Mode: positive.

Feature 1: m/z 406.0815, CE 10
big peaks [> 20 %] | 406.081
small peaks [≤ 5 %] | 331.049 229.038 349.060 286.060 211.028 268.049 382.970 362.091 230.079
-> Likely calcium adduct ion: CaC17H20NO8+. This scan alone may not settle the call.

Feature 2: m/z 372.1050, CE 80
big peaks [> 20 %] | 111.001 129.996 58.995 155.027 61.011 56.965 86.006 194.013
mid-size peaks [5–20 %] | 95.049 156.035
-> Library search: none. Formula candidates: C15H22N3O4S2+, score 0.27. Small ions: 95.049 C6H7O+.

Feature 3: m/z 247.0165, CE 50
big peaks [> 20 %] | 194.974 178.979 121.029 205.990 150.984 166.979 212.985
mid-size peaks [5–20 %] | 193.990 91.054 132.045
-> Reads as metal adduct ion.

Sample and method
Study organism: Homo sapiens
Data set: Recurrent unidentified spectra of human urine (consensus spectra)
